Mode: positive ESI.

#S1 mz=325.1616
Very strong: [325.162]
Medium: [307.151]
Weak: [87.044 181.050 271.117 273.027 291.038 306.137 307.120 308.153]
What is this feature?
Likely formula C15H26O6 ([M+Na]+, ion C15H26NaO6+). tR 108 s.
Annotated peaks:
- 87.044 C4H7O2+
- 307.151 C15H24NaO5+ (loss of H2O)
- 325.162 C15H26NaO6+ precursor

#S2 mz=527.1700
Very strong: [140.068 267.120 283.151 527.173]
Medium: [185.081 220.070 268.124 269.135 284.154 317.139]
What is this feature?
Tentative composition C22H32NaO13+. tR 109 s.
Annotated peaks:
- 185.081 C9H13O4+
- 220.070 C10H13NaO4+•
- 267.120 C12H20NaO5+
- 269.135 C12H22NaO5+
- 283.151 C13H24NaO5+
- 317.139 C18H21O5+
- 527.173 C22H32NaO13+ precursor

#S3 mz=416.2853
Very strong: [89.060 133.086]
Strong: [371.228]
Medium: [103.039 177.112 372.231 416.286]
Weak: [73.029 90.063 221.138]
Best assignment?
Likely formula C18H38O9 ([M+NH4]+, ion C18H42NO9+). Likely class: Organooxygen compounds. tR 109 s.
Annotated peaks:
- 73.029 C3H5O2+
- 89.060 C4H9O2+
- 103.039 C4H7O3+
- 133.086 C6H13O3+
- 177.112 C8H17O4+
- 221.138 C10H21O5+
- 371.228 C16H35O9+ (loss of C2H7N)
- 416.286 C18H42NO9+ precursor
Candidates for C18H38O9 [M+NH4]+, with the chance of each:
- 3,6,9,12,15,18,21,24-octaoxahexacosan-1-ol, CCOCCOCCOCCOCCOCCOCCOCCOCCO, p=0.41
- not listed, p=0.59

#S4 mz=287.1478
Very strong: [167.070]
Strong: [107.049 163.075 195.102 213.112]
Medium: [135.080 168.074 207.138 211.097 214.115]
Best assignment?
Likely formula C14H22O6 ([M+H]+, ion C14H23O6+). tR 110 s.
Annotated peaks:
- 107.049 C7H7O+
- 135.080 C9H11O+
- 167.070 C9H11O3+
- 195.102 C11H15O3+ (loss of C3H8O3)
- 207.138 C13H19O2+ (loss of CH4O4)
- 211.097 C11H15O4+ (loss of C3H8O2)
- 213.112 C11H17O4+ (loss of C3H6O2)
Candidates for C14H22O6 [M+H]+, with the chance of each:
- COc1cc(CCCO)cc(OC)c1OC(CO)CO, p=0.14
- not listed, p=0.86

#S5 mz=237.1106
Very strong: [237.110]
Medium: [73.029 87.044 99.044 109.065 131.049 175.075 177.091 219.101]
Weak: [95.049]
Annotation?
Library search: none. Candidate ion formulas, none certain: C13H17O4+ 0.70. The first would be C13H16O4 as [M+H]+. Under C13H17O4+: main product ions: 219.101 C13H15O3+, 177.091 C11H13O2+, 175.075 C11H11O2+, 131.049 C9H7O+, 109.065 C7H9O+, 99.044 C5H7O2+, 95.049 C6H7O+, 87.044 C4H7O2+, 73.029 C3H5O2+. Neutral losses: H2O to 219.101. tR 110 s.

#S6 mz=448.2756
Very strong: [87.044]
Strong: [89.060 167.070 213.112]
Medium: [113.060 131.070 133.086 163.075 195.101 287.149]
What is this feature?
Tentative composition C18H42NO11+. tR 110 s.
Annotated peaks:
- 87.044 C4H7O2+
- 89.060 C4H9O2+
- 113.060 C6H9O2+
- 131.070 C6H11O3+
- 133.086 C6H13O3+
- 163.075 C10H11O2+
- 167.070 C9H11O3+
- 195.101 C11H15O3+
- 213.112 C11H17O4+

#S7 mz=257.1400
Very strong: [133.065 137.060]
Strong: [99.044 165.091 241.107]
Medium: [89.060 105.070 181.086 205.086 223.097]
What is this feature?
Tentative composition C13H21O5+. A better scan would help confirm this. tR 110 s.
Annotated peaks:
- 89.060 C4H9O2+
- 99.044 C5H7O2+
- 105.070 C8H9+
- 133.065 C9H9O+
- 137.060 C8H9O2+
- 165.091 C10H13O2+ (loss of C3H8O3)
- 181.086 C10H13O3+ (loss of C3H8O2)
- 205.086 C12H13O3+ (loss of CH8O2)
- 223.097 C12H15O4+ (loss of CH6O)
- 241.107 C12H17O5+ (loss of CH4)

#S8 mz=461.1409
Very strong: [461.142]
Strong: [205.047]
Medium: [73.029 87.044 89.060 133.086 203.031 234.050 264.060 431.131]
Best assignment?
Tentative composition C21H26NaO10+. This ion alone may not settle the call. tR 111 s.
Annotated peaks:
- 73.029 C3H5O2+
- 87.044 C4H7O2+
- 89.060 C4H9O2+
- 133.086 C6H13O3+
- 203.031 C9H8NaO4+
- 205.047 C9H10NaO4+
- 234.050 C10H11NaO5+•
- 264.060 C11H13NaO6+•
- 431.131 C20H24NaO9+ (loss of CH2O)
- 461.142 C21H26NaO10+ precursor

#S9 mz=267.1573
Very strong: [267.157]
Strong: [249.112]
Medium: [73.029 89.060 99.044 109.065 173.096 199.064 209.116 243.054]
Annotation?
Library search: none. Formula: undetermined. Low-mass fragments fit 89.060 C4H9O2+, 73.029 C3H5O2+. Possible markers: 89.060 (polyethylene glycol unit). tR 111 s.

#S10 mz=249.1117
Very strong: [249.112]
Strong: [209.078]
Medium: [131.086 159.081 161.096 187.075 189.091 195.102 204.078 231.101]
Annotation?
Likely formula C14H16O4 ([M+H]+, ion C14H17O4+). tR 112 s.
Annotated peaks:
- 131.086 C10H11+
- 159.081 C11H11O+ (loss of C3H6O3)
- 161.096 C11H13O+ (loss of C3H4O3)
- 187.075 C12H11O2+ (loss of C2H6O2)
- 189.091 C12H13O2+ (loss of C2H4O2)
- 195.102 C11H15O3+ (loss of C3H2O)
- 204.078 C12H12O3+•
- 231.101 C14H15O3+ (loss of H2O)
- 249.112 C14H17O4+ precursor

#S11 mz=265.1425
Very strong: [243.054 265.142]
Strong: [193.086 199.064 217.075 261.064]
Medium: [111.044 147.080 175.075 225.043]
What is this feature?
The ion is C15H21O4+. A better scan would help confirm this. tR 112 s.

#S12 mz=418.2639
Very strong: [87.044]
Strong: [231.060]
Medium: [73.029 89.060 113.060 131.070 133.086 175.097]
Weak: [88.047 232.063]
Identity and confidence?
Likely formula C17H36O10 ([M+NH4]+, ion C17H40NO10+). tR 113 s.
Annotated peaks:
- 73.029 C3H5O2+
- 87.044 C4H7O2+
- 89.060 C4H9O2+
- 113.060 C6H9O2+
- 131.070 C6H11O3+
- 133.086 C6H13O3+
- 175.097 C8H15O4+
Candidates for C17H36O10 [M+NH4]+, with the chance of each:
- COC(O)COCCOCCOCCOCCOCCOCCOCCO, p=0.17
- not listed, p=0.83

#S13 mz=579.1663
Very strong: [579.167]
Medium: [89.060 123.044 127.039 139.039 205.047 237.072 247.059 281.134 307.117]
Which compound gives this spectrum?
Likely formula C25H32O14 ([M+Na]+, ion C25H32NaO14+). A better scan would help confirm this. tR 113 s.
Annotated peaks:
- 89.060 C4H9O2+
- 123.044 C7H7O2+
- 127.039 C6H7O3+
- 139.039 C7H7O3+
- 205.047 C9H10NaO4+
- 237.072 C10H14NaO5+
- 579.167 C25H32NaO14+ precursor
Candidates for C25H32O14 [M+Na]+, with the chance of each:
- COc1cc(C(O)C(O)CO)ccc1OC1OC(COC(=O)c2cc(OC)c(O)c(OC)c2)C(O)C(O)C1O (in silico), p=0.18
- not listed, p=0.82

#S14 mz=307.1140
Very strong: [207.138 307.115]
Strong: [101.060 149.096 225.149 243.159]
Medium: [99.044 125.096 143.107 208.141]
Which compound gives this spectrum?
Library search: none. Formula: undetermined. tR 114 s.

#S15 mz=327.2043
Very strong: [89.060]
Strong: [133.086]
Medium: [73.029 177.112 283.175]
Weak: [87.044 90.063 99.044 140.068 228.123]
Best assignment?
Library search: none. Formula: undetermined. Low-mass fragments fit 89.060 C4H9O2+, 73.029 C3H5O2+. Possible markers: 89.060 (polyethylene glycol unit). tR 114 s.

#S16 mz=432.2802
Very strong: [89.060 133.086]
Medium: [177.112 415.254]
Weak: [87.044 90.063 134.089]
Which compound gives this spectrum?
[M+NH4]+ of C18H38O10, probably Nonaethylene glycol, OCCOCCOCCOCCOCCOCCOCCOCCOCCO. tR 114 s.
Annotated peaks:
- 87.044 C4H7O2+
- 89.060 C4H9O2+
- 133.086 C6H13O3+
- 177.112 C8H17O4+
- 415.254 C18H39O10+ (loss of NH3)
Candidates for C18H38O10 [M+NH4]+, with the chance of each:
- Nonaethylene glycol, OCCOCCOCCOCCOCCOCCOCCOCCOCCO, p=0.88
- not listed, p=0.12

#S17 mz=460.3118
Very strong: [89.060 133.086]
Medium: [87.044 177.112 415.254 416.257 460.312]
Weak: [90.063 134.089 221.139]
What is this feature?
[M+NH4]+ of C20H42O10; best candidate, uncertain: PEG-10EO, CCOCCOCCOCCOCCOCCOCCOCCOCCOCCO. Likely class: Organooxygen compounds. tR 114 s.
Annotated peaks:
- 87.044 C4H7O2+
- 89.060 C4H9O2+
- 133.086 C6H13O3+
- 177.112 C8H17O4+
- 221.139 C10H21O5+
- 415.254 C18H39O10+ (loss of C2H7N)
- 460.312 C20H46NO10+ precursor
Candidates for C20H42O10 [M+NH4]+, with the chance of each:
- PEG-10EO, CCOCCOCCOCCOCCOCCOCCOCCOCCOCCO, p=0.55
- not listed, p=0.45

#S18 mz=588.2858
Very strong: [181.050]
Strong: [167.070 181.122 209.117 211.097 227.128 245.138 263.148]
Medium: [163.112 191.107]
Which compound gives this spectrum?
The ion is C24H46NO15+. A better scan would help confirm this. tR 114 s.
Annotated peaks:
- 163.112 C11H15O+
- 167.070 C9H11O3+
- 181.050 C9H9O4+
- 181.122 C11H17O2+
- 191.107 C12H15O2+
- 209.117 C12H17O3+
- 211.097 C11H15O4+
- 227.128 C12H19O4+
- 245.138 C12H21O5+
- 263.148 C12H23O6+

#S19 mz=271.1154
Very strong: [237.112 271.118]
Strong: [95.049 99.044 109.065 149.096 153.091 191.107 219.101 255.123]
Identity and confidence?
Tentative composition C13H19O6+. A better scan would help confirm this. tR 115 s.
Annotated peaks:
- 95.049 C6H7O+
- 99.044 C5H7O2+
- 109.065 C7H9O+
- 149.096 C10H13O+
- 153.091 C9H13O2+
- 191.107 C12H15O2+ (loss of CH4O4)
- 271.118 C13H19O6+ precursor

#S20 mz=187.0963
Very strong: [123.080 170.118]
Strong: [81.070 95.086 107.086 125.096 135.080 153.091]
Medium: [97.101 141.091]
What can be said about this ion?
Likely formula C9H14O4 ([M+H]+, ion C9H15O4+). tR 115 s.
Annotated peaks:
- 81.070 C6H9+
- 95.086 C7H11+ (loss of C2H4O4)
- 97.101 C7H13+ (loss of C2H2O4)
- 107.086 C8H11+ (loss of CH4O4)
- 123.080 C8H11O+ (loss of CH2O2 + H2O)
- 125.096 C8H13O+ (loss of CH2O3)
- 141.091 C8H13O2+ (loss of CH2O2)

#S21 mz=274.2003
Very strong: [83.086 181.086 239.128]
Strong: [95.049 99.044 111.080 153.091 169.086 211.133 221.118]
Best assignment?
Tentative composition C14H28NO4+. tR 115 s.
Annotated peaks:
- 83.086 C6H11+
- 95.049 C6H7O+
- 99.044 C5H7O2+
- 111.080 C7H11O+
- 211.133 C12H19O3+ (loss of C2H9NO)

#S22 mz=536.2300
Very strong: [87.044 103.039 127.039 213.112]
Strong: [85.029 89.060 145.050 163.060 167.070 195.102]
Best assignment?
Likely formula C23H34O13 ([M+NH4]+, ion C23H38NO13+). tR 116 s.
Annotated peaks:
- 85.029 C4H5O2+
- 87.044 C4H7O2+
- 89.060 C4H9O2+
- 103.039 C4H7O3+
- 127.039 C6H7O3+
- 145.050 C6H9O4+
- 163.060 C6H11O5+
- 167.070 C9H11O3+
- 195.102 C11H15O3+
- 213.112 C11H17O4+

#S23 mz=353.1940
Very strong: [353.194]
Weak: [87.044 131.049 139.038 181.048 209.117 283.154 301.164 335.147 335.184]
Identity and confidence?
Tentative composition C17H30NaO6+. tR 116 s.
Annotated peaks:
- 87.044 C4H7O2+
- 131.049 C9H7O+
- 139.038 C7H7O3+
- 209.117 C12H17O3+
- 283.154 C15H23O5+ (loss of C2H7NaO)
- 335.184 C17H28NaO5+ (loss of H2O)
- 353.194 C17H30NaO6+ precursor

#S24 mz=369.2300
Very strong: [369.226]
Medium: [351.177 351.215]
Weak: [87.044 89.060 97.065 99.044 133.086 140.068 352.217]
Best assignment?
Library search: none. Formula: undetermined. Low-mass fragments fit 89.060 C4H9O2+, 87.044 C4H7O2+. Possible markers: 89.060 (polyethylene glycol unit). tR 116 s.

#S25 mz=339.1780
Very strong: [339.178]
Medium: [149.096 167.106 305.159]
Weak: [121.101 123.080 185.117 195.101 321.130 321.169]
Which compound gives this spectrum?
Tentative composition C18H27O6+. A better scan would help confirm this. tR 117 s.
Annotated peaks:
- 121.101 C9H13+
- 123.080 C8H11O+
- 149.096 C10H13O+
- 167.106 C10H15O2+
- 185.117 C10H17O3+
- 195.101 C11H15O3+
- 321.169 C18H25O5+ (loss of H2O)
- 339.178 C18H27O6+ precursor

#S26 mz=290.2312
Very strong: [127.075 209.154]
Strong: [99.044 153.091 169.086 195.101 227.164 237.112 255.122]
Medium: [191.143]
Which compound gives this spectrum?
Tentative composition C15H32NO4+. tR 117 s.
Annotated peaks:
- 99.044 C5H7O2+
- 127.075 C7H11O2+
- 153.091 C9H13O2+
- 191.143 C13H19O+ (loss of C2H13NO3)
- 209.154 C13H21O2+ (loss of C2H11NO2)
- 227.164 C13H23O3+ (loss of C2H9NO)

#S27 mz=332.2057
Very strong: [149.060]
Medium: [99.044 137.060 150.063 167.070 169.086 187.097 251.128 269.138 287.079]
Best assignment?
The ion is C16H30NO6+. A better scan would help confirm this. tR 118 s.
Annotated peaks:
- 99.044 C5H7O2+
- 137.060 C8H9O2+
- 149.060 C9H9O2+
- 167.070 C9H11O3+
- 169.086 C9H13O3+
- 187.097 C9H15O4+
- 251.128 C14H19O4+ (loss of C2H11NO2)
- 269.138 C14H21O5+ (loss of C2H9NO)

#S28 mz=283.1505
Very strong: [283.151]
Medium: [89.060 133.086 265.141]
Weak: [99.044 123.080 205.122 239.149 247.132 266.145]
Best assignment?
Likely formula C13H24O5 ([M+Na]+, ion C13H24NaO5+). A better scan would help confirm this. tR 118 s.
Annotated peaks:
- 89.060 C4H9O2+
- 99.044 C5H7O2+
- 123.080 C8H11O+
- 133.086 C6H13O3+
- 205.122 C13H17O2+ (loss of H7NaO3)
- 265.141 C13H22NaO4+ (loss of H2O)
- 283.151 C13H24NaO5+ precursor

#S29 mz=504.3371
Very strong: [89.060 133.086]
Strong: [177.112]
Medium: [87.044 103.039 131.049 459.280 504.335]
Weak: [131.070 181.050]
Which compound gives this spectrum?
[M+NH4]+ of C22H46O11; best candidate, uncertain: CCOCCOCCOCCOCCOCCOCCOCCOCCOCCOCCO. tR 118 s.
Annotated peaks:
- 87.044 C4H7O2+
- 89.060 C4H9O2+
- 103.039 C4H7O3+
- 131.049 C9H7O+
- 131.070 C6H11O3+
- 133.086 C6H13O3+
- 177.112 C8H17O4+
- 181.050 C9H9O4+
- 459.280 C20H43O11+ (loss of C2H7N)
- 504.335 C22H50NO11+ precursor
Candidates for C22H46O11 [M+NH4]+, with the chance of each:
- CCOCCOCCOCCOCCOCCOCCOCCOCCOCCOCCO, p=0.63
- OCCOCCOCCOCCOCCCCOCCOCCOCCOCCOCCO, p=0.03
- not listed, p=0.34

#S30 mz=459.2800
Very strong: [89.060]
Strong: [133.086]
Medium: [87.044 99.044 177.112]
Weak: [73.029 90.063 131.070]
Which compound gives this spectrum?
[M+H]+ of C20H42O11, probably decaethylene glycol, OCCOCCOCCOCCOCCOCCOCCOCCOCCOCCO. tR 119 s.
Annotated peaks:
- 87.044 C4H7O2+
- 89.060 C4H9O2+
- 99.044 C5H7O2+
- 133.086 C6H13O3+
- 177.112 C8H17O4+
Candidates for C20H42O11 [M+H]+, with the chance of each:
- decaethylene glycol, OCCOCCOCCOCCOCCOCCOCCOCCOCCOCCO, p=0.77
- not listed, p=0.23

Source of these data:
Source: Homo sapiens
MS platform: Q Exactive
Extract: ethanol-water (9:1)
Material: feces
Method: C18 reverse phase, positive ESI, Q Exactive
Time: day 3
Keywords: SEED, untargeted metabolomics, fecal
